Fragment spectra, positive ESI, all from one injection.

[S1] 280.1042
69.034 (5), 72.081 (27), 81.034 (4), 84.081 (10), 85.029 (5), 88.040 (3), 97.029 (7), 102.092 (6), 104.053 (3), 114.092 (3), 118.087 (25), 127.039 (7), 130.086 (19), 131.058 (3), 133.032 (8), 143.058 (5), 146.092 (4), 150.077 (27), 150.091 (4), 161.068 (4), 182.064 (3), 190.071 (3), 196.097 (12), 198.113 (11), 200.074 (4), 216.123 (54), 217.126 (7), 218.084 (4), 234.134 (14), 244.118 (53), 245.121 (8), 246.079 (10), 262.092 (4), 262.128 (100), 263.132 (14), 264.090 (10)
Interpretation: Best ion formula, uncertain: C10H19N2O5S+. The selected precursor is its M+1 isotope peak. Observed at 0.3 min.

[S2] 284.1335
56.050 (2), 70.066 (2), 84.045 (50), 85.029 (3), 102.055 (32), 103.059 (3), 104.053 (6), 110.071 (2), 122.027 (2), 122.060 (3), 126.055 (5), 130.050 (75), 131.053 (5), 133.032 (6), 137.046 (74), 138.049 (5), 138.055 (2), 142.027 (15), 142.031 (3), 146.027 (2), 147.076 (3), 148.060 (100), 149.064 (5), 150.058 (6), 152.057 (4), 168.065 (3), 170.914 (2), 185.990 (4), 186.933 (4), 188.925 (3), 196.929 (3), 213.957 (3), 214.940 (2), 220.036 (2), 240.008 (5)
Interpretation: Low-mass fragments fit 148.060 C5H10NO4+, 137.046 C5H5N4O+, 130.050 C5H8NO3+, 126.055 C6H8NO2+, 102.055 C4H8NO2+, 84.045 C4H6NO+. Observed at 0.3 min.

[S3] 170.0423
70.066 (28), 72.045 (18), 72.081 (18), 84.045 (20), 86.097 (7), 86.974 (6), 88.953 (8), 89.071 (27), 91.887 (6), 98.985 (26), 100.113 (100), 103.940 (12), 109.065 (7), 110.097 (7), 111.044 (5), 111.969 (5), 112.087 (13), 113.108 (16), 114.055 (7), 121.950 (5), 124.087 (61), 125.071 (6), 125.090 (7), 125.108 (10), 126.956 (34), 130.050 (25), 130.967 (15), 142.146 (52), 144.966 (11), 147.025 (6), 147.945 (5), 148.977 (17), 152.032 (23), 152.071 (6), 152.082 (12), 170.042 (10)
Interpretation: Ion C5H9NNaO4+, likely [M+Na]+ of C5H9NO4; structure open. Some main peaks are unassigned, so the spectrum may be mixed. Observed at 0.3 min.

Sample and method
Organism or sample type: Homo sapiens
Mass spectrometer: Q Exactive
Study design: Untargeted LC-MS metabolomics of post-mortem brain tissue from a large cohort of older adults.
Sample metadata: material: brain tissue
Dataset: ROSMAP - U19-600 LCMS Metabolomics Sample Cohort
